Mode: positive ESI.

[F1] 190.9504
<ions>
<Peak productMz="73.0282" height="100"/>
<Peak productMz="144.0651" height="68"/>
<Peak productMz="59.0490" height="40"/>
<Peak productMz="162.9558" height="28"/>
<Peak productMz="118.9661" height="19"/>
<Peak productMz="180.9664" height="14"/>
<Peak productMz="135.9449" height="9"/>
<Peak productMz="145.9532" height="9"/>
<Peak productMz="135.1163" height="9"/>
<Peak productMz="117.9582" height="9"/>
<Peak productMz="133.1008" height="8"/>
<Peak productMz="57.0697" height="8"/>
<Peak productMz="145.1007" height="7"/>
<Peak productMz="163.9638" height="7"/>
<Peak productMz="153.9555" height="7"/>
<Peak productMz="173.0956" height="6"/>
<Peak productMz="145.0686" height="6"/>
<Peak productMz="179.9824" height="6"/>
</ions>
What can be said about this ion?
Precursor loses CO to 162.9558. RT 10.2 min.

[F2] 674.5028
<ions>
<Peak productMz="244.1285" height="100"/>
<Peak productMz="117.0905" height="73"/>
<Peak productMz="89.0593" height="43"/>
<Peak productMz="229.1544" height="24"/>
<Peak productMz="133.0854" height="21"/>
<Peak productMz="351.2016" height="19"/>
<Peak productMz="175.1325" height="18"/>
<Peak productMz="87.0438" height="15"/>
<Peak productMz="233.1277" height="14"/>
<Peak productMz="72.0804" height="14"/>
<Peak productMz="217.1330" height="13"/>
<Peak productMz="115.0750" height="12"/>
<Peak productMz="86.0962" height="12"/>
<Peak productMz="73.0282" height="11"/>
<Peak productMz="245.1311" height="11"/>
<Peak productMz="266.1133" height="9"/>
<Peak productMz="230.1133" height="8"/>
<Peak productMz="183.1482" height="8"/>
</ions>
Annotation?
The ion is C33H72NO12+. Class: Organooxygen compounds. Estimated probability 0.91. RT 10.3 min.
Peak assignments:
- 73.0282 = C3H5O2+
- 87.0438 = C4H7O2+
- 89.0593 = C4H9O2+
- 115.0750 = C6H11O2+
- 117.0905 = C6H13O2+
- 133.0854 = C6H13O3+
- 175.1325 = C9H19O3+

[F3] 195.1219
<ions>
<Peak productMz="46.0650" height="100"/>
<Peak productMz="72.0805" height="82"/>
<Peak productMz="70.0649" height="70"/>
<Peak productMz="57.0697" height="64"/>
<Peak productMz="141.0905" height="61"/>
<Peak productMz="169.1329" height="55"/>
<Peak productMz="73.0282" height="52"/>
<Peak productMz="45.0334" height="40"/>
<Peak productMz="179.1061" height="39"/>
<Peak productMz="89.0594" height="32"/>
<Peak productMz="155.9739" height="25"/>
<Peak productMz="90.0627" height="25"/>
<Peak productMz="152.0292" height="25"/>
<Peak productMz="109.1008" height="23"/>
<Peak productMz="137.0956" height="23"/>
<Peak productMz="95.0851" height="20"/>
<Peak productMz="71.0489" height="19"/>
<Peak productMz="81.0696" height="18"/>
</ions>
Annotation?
Precursor loses 3 H2O to 141.0905. Small ions: 89.0594 C4H9O2+, 81.0696 C6H9+, 72.0805 C4H10N+, 70.0649 C4H8N+, 57.0697 C4H9+, 46.0650 C2H8N+, 45.0334 C2H5O+. Commonly read as 89.0594 (polyethylene glycol unit), 70.0649 (proline immonium), though other structures fit. RT 10.3 min.

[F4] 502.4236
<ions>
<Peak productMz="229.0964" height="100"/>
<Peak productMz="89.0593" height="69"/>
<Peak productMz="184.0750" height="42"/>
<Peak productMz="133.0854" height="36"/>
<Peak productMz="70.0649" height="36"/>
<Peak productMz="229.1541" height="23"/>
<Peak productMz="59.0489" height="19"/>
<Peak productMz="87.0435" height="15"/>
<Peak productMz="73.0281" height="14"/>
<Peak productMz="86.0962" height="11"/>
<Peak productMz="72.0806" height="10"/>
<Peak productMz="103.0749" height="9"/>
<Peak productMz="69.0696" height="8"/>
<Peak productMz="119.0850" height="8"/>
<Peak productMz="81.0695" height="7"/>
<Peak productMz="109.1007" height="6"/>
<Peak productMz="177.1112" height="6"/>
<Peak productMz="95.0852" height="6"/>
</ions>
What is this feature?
Small ions: 133.0854 C6H13O3+, 119.0850 C9H11+, 109.1007 C8H13+, 103.0749 C5H11O2+, 95.0852 C7H11+, 89.0593 C4H9O2+, 87.0435 C4H7O2+, 86.0962 C5H12N+, 81.0695 C6H9+, 73.0281 C3H5O2+, 72.0806 C4H10N+, 70.0649 C4H8N+, 69.0696 C5H9+, 59.0489 C3H7O+. Commonly read as 133.0854 (polyethylene glycol unit), 89.0593 (polyethylene glycol unit), 70.0649 (proline immonium), though other structures fit. RT 10.3 min.

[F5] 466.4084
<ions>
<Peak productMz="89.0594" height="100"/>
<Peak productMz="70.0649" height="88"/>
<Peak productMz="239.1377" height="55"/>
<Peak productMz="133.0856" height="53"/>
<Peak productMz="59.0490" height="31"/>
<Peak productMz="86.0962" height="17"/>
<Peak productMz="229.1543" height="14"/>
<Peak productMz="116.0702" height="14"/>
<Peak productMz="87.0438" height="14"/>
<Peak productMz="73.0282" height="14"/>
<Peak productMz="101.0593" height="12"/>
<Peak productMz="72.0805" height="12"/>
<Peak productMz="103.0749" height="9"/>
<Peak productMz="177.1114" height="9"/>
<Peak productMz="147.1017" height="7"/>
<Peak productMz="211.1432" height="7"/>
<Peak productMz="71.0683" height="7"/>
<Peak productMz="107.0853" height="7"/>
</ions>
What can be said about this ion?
Ion formula probably C25H56NO6+. This spectrum alone may not be enough to confirm it. Estimated probability 0.66. RT 10.3 min.
Peak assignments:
- 59.0490 = C3H7O+
- 73.0282 = C3H5O2+
- 87.0438 = C4H7O2+
- 101.0593 = C5H9O2+
- 103.0749 = C5H11O2+
- 107.0853 = C8H11+
- 147.1017 = C7H15O3+

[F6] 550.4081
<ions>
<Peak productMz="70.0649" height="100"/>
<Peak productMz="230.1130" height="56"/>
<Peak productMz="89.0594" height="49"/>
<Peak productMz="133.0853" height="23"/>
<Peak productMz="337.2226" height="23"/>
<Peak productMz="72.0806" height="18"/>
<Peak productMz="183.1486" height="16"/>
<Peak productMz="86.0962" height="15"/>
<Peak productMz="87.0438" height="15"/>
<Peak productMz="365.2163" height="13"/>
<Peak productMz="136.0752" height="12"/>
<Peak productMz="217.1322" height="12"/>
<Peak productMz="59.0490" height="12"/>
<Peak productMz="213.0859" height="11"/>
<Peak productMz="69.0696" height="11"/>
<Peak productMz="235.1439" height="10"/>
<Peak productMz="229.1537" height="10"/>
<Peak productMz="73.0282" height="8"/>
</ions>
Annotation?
Small ions: 136.0752 C8H10NO+, 133.0853 C6H13O3+, 89.0594 C4H9O2+, 87.0438 C4H7O2+, 86.0962 C5H12N+, 73.0282 C3H5O2+, 72.0806 C4H10N+, 70.0649 C4H8N+, 69.0696 C5H9+, 59.0490 C3H7O+. Commonly read as 133.0853 (polyethylene glycol unit), 89.0594 (polyethylene glycol unit), 86.0962 (leucine or isoleucine immonium), though other structures fit. RT 10.3 min.

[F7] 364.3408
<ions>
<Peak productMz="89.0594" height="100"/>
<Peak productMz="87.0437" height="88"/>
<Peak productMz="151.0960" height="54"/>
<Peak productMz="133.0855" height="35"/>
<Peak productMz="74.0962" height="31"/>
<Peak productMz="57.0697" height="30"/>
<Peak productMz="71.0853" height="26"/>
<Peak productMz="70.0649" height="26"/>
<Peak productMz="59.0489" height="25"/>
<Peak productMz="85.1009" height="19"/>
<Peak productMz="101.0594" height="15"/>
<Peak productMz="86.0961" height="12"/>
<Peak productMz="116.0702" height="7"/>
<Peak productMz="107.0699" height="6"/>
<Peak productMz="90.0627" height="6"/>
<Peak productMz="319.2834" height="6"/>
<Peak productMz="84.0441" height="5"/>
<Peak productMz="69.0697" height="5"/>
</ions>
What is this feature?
Ion formula probably C20H46NO4+. Estimated probability 0.83. RT 10.4 min.
Peak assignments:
- 57.0697 = C4H9+
- 59.0489 = C3H7O+
- 69.0697 = C5H9+
- 71.0853 = C5H11+
- 85.1009 = C6H13+
- 87.0437 = C4H7O2+
- 101.0594 = C5H9O2+
- 107.0699 = C4H11O3+
- 151.0960 = C6H15O4+
- 319.2834 = C18H39O4+ (loss of C2H7N)

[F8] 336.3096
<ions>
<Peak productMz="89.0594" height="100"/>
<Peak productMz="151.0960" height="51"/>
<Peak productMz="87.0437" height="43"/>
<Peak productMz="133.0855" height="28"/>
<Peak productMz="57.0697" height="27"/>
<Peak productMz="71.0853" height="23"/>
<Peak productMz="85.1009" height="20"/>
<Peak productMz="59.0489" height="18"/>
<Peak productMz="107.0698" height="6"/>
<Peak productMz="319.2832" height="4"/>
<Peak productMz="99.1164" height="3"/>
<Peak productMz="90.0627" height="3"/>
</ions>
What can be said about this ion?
[M+NH4]+ of C18H38O4; a weak lead is Triethylene Glycol Monododecyl Ether, CCCCCCCCCCCCOCCOCCOCCO or something close to it. Class: Organooxygen compounds. Estimated probability 0.50. RT 10.4 min.
Peak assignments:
- 57.0697 = C4H9+
- 59.0489 = C3H7O+
- 71.0853 = C5H11+
- 85.1009 = C6H13+
- 87.0437 = C4H7O2+
- 107.0698 = C4H11O3+
- 151.0960 = C6H15O4+ (loss of C12H27N)
Ranked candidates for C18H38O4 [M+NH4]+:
- Triethylene Glycol Monododecyl Ether, CCCCCCCCCCCCOCCOCCOCCO: 50%
- not listed: 50%

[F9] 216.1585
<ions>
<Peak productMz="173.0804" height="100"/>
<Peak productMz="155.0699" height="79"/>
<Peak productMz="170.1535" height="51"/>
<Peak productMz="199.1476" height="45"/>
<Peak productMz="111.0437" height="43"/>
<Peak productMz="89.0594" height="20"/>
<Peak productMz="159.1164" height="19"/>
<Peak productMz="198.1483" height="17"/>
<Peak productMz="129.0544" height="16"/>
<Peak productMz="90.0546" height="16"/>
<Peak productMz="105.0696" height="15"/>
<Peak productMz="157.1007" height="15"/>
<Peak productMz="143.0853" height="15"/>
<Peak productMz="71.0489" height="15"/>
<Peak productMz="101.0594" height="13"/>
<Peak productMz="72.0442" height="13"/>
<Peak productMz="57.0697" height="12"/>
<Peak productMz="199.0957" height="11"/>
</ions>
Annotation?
Likely formula C11H21NO3 ([M+H]+, ion C11H22NO3+). Some main peaks are unassigned, so the spectrum may be mixed. RT 10.4 min.

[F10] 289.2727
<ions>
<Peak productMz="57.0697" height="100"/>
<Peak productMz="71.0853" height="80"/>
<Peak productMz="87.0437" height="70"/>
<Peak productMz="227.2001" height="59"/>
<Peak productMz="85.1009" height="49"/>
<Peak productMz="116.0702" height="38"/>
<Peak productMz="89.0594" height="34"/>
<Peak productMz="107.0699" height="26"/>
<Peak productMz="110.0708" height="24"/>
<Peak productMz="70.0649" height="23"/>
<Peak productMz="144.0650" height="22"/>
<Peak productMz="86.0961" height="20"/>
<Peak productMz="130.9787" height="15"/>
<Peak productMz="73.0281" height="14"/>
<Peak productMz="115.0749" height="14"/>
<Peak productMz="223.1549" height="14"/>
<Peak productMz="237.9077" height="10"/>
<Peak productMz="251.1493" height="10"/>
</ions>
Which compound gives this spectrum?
Small ions: 107.0699 C4H11O3+, 89.0594 C4H9O2+, 87.0437 C4H7O2+, 86.0961 C5H12N+, 85.1009 C6H13+, 73.0281 C3H5O2+, 71.0853 C5H11+, 70.0649 C4H8N+, 57.0697 C4H9+. Commonly read as 89.0594 (polyethylene glycol unit), 86.0961 (leucine or isoleucine immonium), 70.0649 (proline immonium), though other structures fit. RT 10.4 min.

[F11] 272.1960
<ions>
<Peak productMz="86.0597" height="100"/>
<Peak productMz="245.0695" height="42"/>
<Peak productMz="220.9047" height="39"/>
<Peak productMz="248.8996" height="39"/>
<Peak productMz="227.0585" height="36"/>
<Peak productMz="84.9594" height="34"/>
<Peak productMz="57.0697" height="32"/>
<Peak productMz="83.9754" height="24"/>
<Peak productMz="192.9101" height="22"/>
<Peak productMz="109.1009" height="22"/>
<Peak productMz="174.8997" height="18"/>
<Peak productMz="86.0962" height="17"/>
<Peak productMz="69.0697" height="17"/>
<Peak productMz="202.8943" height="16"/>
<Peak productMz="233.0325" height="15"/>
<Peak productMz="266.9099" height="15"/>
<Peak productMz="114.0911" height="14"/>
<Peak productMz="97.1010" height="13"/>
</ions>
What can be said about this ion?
Small ions: 114.0911 C6H12NO+, 109.1009 C8H13+, 97.1010 C7H13+, 86.0962 C5H12N+, 86.0597 C4H8NO+, 69.0697 C5H9+, 57.0697 C4H9+. Commonly read as 86.0962 (leucine or isoleucine immonium), though other structures fit. RT 10.4 min.

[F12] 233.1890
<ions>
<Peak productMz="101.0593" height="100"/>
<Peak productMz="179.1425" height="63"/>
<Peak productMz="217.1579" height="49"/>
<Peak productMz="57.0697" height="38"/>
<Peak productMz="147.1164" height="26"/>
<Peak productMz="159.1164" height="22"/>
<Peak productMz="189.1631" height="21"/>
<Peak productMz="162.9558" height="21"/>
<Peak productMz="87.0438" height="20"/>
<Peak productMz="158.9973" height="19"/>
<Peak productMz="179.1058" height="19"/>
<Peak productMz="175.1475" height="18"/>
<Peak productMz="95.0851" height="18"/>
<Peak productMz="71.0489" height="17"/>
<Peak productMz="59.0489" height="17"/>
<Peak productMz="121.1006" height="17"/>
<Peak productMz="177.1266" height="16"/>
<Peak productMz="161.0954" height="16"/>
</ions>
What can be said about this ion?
Ion formula probably C16H25O+. Estimated probability 0.88. RT 10.4 min.
Peak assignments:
- 57.0697 = C4H9+ (loss of C12H16O)
- 59.0489 = C3H7O+ (loss of C13H18)
- 71.0489 = C4H7O+ (loss of C12H18)
- 95.0851 = C7H11+ (loss of C9H14O)
- 121.1006 = C9H13+ (loss of C7H12O)
- 147.1164 = C11H15+ (loss of C5H10O)
- 159.1164 = C12H15+ (loss of C4H10O)
- 161.0954 = C11H13O+ (loss of C5H12)
- 175.1475 = C13H19+ (loss of C3H6O)
- 177.1266 = C12H17O+ (loss of C4H8)
- 179.1425 = C12H19O+ (loss of C4H6)
- 189.1631 = C14H21+ (loss of C2H4O)
- 217.1579 = C15H21O+ (loss of CH4)

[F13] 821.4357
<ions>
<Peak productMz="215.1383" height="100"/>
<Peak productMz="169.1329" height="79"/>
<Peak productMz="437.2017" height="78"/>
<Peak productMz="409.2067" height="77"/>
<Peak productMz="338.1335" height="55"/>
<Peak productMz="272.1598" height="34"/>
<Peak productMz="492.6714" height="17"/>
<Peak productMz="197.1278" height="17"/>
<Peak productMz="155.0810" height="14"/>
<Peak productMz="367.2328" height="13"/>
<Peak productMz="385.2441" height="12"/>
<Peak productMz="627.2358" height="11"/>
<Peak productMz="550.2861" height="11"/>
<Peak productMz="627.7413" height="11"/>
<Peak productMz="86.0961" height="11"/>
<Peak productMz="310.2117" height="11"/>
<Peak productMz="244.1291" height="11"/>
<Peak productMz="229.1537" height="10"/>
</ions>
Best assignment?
Likely formula C38H60N8O12 ([M+H]+, ion C38H61N8O12+). Estimated probability 0.88. RT 10.4 min.
Peak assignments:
- 86.0961 = C5H12N+
- 155.0810 = C7H11N2O2+
- 169.1329 = C9H17N2O+
- 197.1278 = C10H17N2O2+
- 215.1383 = C10H19N2O3+
- 229.1537 = C11H21N2O3+
- 272.1598 = C12H22N3O4+
- 310.2117 = C16H28N3O3+
- 338.1335 = C15H20N3O6+
- 409.2067 = C19H29N4O6+
- 550.2861 = C26H40N5O8+
- 627.2358 = C24H35N8O12+ (loss of C14H26)
Ranked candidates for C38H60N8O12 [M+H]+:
- CC(C)CC(NC(=O)C(NC(=O)C1CCCN1C(=O)C(CCC(=O)O)NC(=O)C1CCC(=O)N1)C(C)C)C(=O)NCC(=O)N1CCCC1C(=O)NC(C(=O)O)C(C)C (in silico): 20%
- not listed: 80%

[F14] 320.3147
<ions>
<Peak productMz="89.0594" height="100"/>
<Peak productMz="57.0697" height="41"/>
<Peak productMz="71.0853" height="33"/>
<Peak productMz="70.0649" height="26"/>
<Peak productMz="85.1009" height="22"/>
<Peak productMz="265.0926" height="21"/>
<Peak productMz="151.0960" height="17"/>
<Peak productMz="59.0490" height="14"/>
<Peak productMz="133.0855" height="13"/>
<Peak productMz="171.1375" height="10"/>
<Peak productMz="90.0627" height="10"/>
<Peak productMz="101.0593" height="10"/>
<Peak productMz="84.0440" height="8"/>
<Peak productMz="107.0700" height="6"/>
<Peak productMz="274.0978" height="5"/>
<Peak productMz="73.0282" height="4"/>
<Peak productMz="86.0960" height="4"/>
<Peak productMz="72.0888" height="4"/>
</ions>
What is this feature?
Ion formula probably C18H42NO3+. This spectrum alone may not be enough to confirm it. Estimated probability 0.62. RT 10.5 min.
Peak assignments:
- 57.0697 = C4H9+
- 59.0490 = C3H7O+
- 71.0853 = C5H11+
- 73.0282 = C3H5O2+
- 85.1009 = C6H13+
- 101.0593 = C5H9O2+
- 107.0700 = C4H11O3+
- 171.1375 = C10H19O2+ (loss of C8H23NO)

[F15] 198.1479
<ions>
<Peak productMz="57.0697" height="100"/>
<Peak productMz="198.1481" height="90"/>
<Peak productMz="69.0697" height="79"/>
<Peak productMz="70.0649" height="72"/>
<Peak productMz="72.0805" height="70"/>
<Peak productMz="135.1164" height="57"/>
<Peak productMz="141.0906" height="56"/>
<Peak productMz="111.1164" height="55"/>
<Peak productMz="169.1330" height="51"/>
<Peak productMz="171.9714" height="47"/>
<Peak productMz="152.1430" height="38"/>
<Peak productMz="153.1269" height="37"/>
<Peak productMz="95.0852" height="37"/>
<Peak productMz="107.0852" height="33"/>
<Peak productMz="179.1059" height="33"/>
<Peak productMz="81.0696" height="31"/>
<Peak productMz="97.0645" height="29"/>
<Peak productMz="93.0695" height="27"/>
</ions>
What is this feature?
Likely formula C11H19NO2 ([M+H]+, ion C11H20NO2+). Estimated probability 0.78. RT 10.5 min.
Peak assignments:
- 57.0697 = C4H9+ (loss of C7H11NO2)
- 69.0697 = C5H9+ (loss of C6H11NO2)
- 70.0649 = C4H8N+ (loss of C7H12O2)
- 72.0805 = C4H10N+ (loss of C7H10O2)
- 81.0696 = C6H9+ (loss of C5H11NO2)
- 93.0695 = C7H9+ (loss of C4H11NO2)
- 95.0852 = C7H11+ (loss of C4H9NO2)
- 97.0645 = C6H9O+ (loss of C5H11NO)
- 107.0852 = C8H11+ (loss of C3H9NO2)
- 111.1164 = C8H15+ (loss of C3H5NO2)
- 135.1164 = C10H15+ (loss of CH5NO2)
- 141.0906 = C8H13O2+ (loss of C3H7N)
- 152.1430 = C10H18N+ (loss of CH2O2)
- 153.1269 = C10H17O+ (loss of CH3NO)
- 198.1481 = C11H20NO2+ (precursor)

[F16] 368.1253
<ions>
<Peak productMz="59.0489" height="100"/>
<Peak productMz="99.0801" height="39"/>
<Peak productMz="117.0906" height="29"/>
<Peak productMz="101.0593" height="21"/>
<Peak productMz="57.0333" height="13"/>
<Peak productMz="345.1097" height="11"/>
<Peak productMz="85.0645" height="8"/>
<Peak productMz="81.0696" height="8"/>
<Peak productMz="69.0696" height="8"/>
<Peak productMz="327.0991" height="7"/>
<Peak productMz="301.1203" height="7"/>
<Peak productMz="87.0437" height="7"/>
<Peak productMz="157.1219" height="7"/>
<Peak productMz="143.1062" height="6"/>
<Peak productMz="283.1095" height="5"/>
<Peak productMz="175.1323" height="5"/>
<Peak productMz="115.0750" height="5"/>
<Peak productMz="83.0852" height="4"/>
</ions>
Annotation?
Small ions: 157.1219 C9H17O2+, 143.1062 C8H15O2+, 117.0906 C6H13O2+, 101.0593 C5H9O2+, 99.0801 C6H11O+, 87.0437 C4H7O2+, 85.0645 C5H9O+, 81.0696 C6H9+, 69.0696 C5H9+, 59.0489 C3H7O+, 57.0333 C3H5O+. RT 10.5 min.

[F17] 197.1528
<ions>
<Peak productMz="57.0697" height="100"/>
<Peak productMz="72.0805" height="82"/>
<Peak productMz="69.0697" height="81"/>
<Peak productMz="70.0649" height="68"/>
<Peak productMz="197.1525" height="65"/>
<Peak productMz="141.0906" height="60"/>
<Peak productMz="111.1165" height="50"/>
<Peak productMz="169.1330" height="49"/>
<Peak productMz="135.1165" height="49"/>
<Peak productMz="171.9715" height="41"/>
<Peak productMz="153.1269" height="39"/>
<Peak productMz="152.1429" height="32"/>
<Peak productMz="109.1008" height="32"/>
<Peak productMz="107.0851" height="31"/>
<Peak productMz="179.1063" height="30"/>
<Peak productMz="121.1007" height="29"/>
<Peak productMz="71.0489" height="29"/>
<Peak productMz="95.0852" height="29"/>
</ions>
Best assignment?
Precursor loses C4H8 to 141.0906. Small ions: 169.1330 C9H17N2O+, 153.1269 C10H17O+, 152.1429 C10H18N+, 141.0906 C8H13O2+, 135.1165 C10H15+, 121.1007 C9H13+, 111.1165 C8H15+, 109.1008 C8H13+, 107.0851 C8H11+, 95.0852 C7H11+, 71.0489 C4H7O+, 69.0697 C5H9+, 57.0697 C4H9+. RT 10.5 min.

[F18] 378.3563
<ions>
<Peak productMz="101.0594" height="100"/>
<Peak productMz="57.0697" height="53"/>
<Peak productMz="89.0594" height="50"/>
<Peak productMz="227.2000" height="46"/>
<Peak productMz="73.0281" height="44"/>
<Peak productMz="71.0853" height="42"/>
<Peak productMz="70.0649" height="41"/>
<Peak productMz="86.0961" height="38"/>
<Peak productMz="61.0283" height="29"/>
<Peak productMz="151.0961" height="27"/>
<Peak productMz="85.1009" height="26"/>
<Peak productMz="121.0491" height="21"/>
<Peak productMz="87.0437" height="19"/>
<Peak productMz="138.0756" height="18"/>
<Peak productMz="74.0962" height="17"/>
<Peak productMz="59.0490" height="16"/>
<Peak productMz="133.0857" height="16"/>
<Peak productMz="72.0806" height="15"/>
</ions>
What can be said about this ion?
Ion formula probably C21H48NO4+. Estimated probability 0.78. RT 10.5 min.
Peak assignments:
- 57.0697 = C4H9+
- 59.0490 = C3H7O+
- 61.0283 = C2H5O2+
- 71.0853 = C5H11+
- 73.0281 = C3H5O2+
- 85.1009 = C6H13+
- 87.0437 = C4H7O2+
- 101.0594 = C5H9O2+
- 121.0491 = C4H9O4+
- 151.0961 = C6H15O4+

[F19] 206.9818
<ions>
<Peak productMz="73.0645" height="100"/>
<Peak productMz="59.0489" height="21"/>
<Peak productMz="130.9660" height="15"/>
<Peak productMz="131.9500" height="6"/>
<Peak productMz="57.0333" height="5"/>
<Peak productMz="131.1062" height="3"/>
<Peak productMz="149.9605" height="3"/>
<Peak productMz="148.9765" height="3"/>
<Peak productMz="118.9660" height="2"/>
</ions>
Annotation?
No confident match or formula. RT 10.6 min.

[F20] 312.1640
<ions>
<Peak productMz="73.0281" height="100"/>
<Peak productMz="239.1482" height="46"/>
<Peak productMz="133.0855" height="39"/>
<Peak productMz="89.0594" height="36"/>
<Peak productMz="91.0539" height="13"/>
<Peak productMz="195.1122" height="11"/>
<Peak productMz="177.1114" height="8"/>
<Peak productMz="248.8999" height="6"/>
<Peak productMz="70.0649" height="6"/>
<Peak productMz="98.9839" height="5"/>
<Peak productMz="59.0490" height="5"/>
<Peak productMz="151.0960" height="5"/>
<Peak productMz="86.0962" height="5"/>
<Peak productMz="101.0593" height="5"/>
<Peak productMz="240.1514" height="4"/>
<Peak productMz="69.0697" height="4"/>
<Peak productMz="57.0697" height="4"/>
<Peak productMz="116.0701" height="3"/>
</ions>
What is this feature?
Likely formula C12H22O8 ([M+NH4]+, ion C12H26NO8+). Estimated probability 0.76. RT 10.6 min.
Peak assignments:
- 59.0490 = C3H7O+
- 73.0281 = C3H5O2+
- 89.0594 = C4H9O2+
- 91.0539 = C7H7+
- 101.0593 = C5H9O2+
- 133.0855 = C6H13O3+ (loss of C6H13NO5)
- 151.0960 = C6H15O4+ (loss of C6H11NO4)
- 177.1114 = C8H17O4+ (loss of C4H9NO4)
- 239.1482 = C10H23O6+ (loss of C2H3NO2)
Ranked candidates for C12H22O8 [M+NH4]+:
- O=COCCOCCOCCOCCOCCOC=O (in silico): 14%
- O=C(O)CCOCCOCCOCCOCCC(=O)O: 7%
- not listed: 79%

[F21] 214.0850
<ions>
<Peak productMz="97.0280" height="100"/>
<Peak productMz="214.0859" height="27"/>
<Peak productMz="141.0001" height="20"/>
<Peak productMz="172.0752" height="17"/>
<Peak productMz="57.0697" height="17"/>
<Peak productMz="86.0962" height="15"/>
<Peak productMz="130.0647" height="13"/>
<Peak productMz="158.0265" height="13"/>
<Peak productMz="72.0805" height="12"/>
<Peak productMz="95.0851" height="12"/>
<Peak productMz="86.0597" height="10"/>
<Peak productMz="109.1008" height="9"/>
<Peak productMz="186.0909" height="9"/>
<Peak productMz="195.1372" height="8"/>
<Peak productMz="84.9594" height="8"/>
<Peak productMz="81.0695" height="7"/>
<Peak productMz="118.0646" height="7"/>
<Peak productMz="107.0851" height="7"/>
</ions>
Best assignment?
Likely formula C13H11NO2 ([M+H]+, ion C13H12NO2+). Class: Indoles and derivatives. Estimated probability 0.87. RT 10.6 min.
Peak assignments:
- 97.0280 = C5H5O2+ (loss of C8H7N)
- 118.0646 = C8H8N+ (loss of C5H4O2)
- 130.0647 = C9H8N+ (loss of C4H4O2)
- 172.0752 = C11H10NO+ (loss of C2H2O)
- 186.0909 = C12H12NO+ (loss of CO)
- 214.0859 = C13H12NO2+ (precursor)

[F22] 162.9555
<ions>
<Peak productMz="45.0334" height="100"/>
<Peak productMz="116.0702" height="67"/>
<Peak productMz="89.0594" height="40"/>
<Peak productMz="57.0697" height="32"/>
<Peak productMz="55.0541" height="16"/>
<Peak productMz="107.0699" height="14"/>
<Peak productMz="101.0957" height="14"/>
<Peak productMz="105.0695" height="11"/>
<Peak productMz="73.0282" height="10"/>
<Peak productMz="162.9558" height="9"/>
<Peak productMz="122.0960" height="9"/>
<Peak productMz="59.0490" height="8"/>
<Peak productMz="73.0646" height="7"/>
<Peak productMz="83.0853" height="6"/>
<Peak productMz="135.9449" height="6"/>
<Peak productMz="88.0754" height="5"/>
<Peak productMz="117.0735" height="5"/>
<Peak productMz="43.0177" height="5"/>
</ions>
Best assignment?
Unknown. RT 10.7 min.

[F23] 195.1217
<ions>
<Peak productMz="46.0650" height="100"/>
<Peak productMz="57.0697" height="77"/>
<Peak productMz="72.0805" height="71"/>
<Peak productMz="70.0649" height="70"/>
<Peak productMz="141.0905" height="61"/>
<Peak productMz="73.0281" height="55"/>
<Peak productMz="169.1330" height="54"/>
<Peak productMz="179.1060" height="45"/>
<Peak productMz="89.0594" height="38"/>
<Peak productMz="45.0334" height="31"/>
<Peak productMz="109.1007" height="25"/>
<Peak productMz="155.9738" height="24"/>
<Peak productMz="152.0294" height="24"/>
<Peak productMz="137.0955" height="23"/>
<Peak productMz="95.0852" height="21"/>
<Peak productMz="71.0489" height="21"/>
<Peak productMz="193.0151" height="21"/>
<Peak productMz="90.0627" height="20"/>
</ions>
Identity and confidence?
Precursor loses 3 H2O to 141.0905. Small ions: 95.0852 C7H11+, 89.0594 C4H9O2+, 72.0805 C4H10N+, 70.0649 C4H8N+, 57.0697 C4H9+, 46.0650 C2H8N+, 45.0334 C2H5O+. Commonly read as 89.0594 (polyethylene glycol unit), 70.0649 (proline immonium), though other structures fit. RT 10.7 min.

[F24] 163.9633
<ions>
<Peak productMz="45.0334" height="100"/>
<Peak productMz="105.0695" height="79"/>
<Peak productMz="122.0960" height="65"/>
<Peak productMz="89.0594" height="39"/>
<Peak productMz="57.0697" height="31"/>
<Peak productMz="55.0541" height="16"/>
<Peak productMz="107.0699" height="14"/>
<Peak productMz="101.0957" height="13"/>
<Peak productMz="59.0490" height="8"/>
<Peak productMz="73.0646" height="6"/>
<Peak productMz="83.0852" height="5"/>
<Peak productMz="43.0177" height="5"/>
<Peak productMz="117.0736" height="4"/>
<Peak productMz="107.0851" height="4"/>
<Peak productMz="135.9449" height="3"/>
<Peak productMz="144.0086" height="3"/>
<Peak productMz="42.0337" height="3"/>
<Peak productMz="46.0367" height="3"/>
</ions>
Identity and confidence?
No confident match or formula. RT 10.7 min.

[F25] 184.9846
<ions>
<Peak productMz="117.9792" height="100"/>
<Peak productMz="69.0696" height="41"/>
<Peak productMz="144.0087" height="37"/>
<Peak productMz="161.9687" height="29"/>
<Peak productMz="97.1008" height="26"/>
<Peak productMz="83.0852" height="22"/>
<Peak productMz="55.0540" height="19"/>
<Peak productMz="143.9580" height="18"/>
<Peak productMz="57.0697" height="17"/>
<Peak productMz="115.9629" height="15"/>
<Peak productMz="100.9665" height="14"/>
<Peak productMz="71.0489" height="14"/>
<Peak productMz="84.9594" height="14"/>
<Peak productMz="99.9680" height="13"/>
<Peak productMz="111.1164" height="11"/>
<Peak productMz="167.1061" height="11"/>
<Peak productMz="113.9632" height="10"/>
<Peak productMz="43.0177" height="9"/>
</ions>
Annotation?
Small ions: 43.0177 C2H3O+. RT 10.7 min.

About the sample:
Organism: Archangium primigenium
Instrument: Orbitrap Fusion
Sample metadata: method: Orbitrap Fusion
Project: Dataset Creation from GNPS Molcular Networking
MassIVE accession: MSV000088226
